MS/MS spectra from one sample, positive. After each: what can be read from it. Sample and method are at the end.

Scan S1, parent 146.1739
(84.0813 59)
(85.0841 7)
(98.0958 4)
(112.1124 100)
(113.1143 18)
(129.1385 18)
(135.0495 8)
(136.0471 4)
No formula scored well. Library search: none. tR 33 s.

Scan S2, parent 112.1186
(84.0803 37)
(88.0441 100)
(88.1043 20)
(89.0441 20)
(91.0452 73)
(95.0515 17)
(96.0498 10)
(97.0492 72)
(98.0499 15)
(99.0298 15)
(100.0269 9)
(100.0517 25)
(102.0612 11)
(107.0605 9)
No formula scored well. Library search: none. tR 34 s.

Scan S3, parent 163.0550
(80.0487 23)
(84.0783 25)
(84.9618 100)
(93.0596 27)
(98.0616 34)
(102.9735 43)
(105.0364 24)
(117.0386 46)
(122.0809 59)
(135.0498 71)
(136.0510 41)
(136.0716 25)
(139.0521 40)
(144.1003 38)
No formula scored well. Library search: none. tR 35 s.

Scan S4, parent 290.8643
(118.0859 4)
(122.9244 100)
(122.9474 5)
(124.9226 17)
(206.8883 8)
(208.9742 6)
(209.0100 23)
Reads as inorganic or metal-containing ion. Confidence 0.80. tR 39 s.

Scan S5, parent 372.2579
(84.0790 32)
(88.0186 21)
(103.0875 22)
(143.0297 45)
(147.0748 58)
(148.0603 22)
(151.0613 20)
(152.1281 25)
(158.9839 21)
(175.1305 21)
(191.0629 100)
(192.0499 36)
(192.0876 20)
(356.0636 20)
Low-mass fragments fit 147.0748 C5H11N2O3+, 103.0875 C4H11N2O+, 84.0790 C5H10N+. No formula scored well. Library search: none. tR 43 s.

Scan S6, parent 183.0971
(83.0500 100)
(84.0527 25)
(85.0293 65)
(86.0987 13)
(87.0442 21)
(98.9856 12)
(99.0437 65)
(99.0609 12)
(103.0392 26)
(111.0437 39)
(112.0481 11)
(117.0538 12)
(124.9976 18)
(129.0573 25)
Low-mass fragments fit 117.0538 C5H9O3+. No formula scored well. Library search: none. tR 44 s.

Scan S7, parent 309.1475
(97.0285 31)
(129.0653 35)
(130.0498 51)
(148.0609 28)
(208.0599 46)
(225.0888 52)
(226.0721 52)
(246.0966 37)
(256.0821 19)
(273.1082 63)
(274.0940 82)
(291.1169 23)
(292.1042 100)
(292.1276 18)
No formula scored well. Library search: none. tR 48 s.

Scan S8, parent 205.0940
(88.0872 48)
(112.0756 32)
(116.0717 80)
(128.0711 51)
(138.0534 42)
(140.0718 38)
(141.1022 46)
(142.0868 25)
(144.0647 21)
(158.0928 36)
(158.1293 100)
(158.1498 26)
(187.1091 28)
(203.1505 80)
Low-mass fragments fit 116.0717 C5H10NO2+, 88.0872 C3H10N3+. No formula scored well. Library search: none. tR 52 s.

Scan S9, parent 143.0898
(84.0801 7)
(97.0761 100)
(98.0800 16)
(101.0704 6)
No formula scored well. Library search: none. tR 53 s.

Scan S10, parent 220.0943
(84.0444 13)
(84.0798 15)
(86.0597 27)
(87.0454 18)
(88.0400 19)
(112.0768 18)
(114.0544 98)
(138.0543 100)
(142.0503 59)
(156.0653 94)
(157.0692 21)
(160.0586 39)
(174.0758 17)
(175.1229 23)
Low-mass fragments fit 88.0400 C3H6NO2+, 87.0454 C4H7O2+, 86.0597 C4H8NO+, 84.0798 C5H10N+. No formula scored well. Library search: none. tR 53 s.

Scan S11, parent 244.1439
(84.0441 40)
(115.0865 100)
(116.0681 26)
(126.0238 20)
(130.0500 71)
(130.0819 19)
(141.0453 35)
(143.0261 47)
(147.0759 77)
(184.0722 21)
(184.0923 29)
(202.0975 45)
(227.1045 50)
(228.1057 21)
Low-mass fragments fit 115.0865 C5H11N2O+. No formula scored well. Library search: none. tR 54 s.

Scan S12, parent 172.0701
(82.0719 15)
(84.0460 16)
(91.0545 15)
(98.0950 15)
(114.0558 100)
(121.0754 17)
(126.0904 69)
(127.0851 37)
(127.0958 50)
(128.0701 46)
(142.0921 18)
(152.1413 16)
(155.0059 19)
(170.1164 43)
No formula scored well. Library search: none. tR 60 s.

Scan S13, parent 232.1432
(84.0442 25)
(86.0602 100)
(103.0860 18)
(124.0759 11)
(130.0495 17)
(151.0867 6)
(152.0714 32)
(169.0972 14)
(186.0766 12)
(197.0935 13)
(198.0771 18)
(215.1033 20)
Low-mass fragments fit 103.0860 C4H11N2O+, 86.0602 C4H8NO+. No formula scored well. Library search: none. tR 61 s.

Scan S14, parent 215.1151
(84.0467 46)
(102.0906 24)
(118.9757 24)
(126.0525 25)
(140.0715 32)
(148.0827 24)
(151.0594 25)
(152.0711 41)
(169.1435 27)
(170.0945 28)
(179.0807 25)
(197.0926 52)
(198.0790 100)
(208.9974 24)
No formula scored well. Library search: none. tR 62 s.

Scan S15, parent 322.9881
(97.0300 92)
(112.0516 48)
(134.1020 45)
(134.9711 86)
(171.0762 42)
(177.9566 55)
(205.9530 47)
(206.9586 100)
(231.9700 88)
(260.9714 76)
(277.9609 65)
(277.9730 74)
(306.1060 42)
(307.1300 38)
No formula scored well. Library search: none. tR 63 s.

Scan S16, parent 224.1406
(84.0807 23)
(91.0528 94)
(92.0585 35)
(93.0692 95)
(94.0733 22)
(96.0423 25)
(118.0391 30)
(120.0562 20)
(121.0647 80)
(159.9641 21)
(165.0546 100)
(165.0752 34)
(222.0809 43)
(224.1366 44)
Ranked ion formulas (unconfirmed): C11H18N3O2+ (59% of fragment height). Top candidate: [M+H]+ of C11H17N3O2. Assuming C11H18N3O2+: assigned ions: 121.0647 C8H9O+, 120.0562 C6H6N3+, 118.0391 C6H4N3+, 93.0692 C7H9+, 91.0528 C7H7+, 84.0807 C5H10N+. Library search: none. tR 65 s.

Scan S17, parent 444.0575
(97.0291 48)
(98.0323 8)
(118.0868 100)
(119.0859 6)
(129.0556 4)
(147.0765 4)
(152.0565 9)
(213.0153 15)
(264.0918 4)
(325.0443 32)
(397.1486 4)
Low-mass fragments fit 118.0868 C5H12NO2+. No formula scored well. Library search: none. tR 66 s.

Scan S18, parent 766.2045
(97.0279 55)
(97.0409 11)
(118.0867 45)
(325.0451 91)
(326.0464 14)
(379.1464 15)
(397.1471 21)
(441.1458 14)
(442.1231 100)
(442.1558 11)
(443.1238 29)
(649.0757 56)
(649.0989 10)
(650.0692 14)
Low-mass fragments fit 118.0867 C5H12NO2+, 97.0409 C4H5N2O+. No formula scored well. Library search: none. tR 68 s.

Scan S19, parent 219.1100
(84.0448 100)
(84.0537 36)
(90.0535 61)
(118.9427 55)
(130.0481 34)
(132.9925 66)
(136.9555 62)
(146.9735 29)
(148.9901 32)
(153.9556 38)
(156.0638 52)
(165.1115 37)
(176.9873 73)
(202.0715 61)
Low-mass fragments fit 90.0535 C3H8NO2+. No formula scored well. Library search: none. tR 72 s.

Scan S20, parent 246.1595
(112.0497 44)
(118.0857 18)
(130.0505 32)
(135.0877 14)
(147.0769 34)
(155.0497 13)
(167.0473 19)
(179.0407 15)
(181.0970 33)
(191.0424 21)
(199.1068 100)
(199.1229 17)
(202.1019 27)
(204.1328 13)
No formula scored well. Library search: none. tR 77 s.

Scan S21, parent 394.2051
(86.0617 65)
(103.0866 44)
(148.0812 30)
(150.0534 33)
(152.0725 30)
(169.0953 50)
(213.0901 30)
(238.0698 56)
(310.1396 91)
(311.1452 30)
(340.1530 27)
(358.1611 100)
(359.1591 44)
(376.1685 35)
Low-mass fragments fit 103.0866 C4H11N2O+, 86.0617 C4H8NO+. No formula scored well. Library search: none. tR 78 s.

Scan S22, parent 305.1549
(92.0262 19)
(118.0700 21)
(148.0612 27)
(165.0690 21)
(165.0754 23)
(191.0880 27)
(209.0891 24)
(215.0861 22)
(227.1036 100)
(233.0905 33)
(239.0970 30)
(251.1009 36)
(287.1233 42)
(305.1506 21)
Precursor loses C6H6 to 227.1036. No formula scored well. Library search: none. tR 80 s.

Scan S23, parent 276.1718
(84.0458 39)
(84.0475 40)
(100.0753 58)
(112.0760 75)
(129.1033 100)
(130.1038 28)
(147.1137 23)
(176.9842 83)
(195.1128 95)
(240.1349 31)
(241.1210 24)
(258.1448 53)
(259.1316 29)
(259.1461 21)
Low-mass fragments fit 84.0458 C4H6NO+. No formula scored well. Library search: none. tR 82 s.

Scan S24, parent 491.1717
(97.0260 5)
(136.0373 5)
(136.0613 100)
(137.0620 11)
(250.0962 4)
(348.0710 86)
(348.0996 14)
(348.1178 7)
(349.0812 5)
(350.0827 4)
No formula scored well. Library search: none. tR 87 s.

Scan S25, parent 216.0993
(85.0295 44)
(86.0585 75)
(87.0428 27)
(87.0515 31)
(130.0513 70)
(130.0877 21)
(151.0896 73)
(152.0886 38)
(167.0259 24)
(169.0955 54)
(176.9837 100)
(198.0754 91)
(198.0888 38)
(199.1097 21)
Precursor loses H2O to 198.0888. Low-mass fragments fit 87.0428 C4H7O2+, 86.0585 C4H8NO+, 85.0295 C4H5O2+. No formula scored well. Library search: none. tR 89 s.

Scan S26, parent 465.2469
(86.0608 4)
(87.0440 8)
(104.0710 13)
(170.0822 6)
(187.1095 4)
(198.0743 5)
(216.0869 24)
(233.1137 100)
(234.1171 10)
Low-mass fragments fit 104.0710 C4H10NO2+, 87.0440 C4H7O2+. No formula scored well. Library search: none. tR 90 s.

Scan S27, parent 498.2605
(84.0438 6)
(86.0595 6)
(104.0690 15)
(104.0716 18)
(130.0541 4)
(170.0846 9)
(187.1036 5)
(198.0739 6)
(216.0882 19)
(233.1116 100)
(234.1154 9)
Low-mass fragments fit 104.0716 C4H10NO2+, 104.0690 C4H10NO2+, 86.0595 C4H8NO+. No formula scored well. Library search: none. tR 91 s.

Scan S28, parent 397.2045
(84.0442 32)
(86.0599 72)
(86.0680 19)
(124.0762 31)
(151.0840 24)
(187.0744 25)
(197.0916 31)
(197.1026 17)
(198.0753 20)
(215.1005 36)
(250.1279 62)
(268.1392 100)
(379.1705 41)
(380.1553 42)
Low-mass fragments fit 86.0599 C4H8NO+. No formula scored well. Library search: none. tR 98 s.

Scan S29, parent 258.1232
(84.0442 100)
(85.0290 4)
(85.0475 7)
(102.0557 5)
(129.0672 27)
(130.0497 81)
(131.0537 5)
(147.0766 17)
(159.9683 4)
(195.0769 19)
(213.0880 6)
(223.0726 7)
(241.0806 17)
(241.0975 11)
Low-mass fragments fit 102.0557 C4H8NO2+. Ranked ion formulas (unconfirmed): C12H17N3NaO2+ (81% of fragment height). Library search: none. tR 100 s.
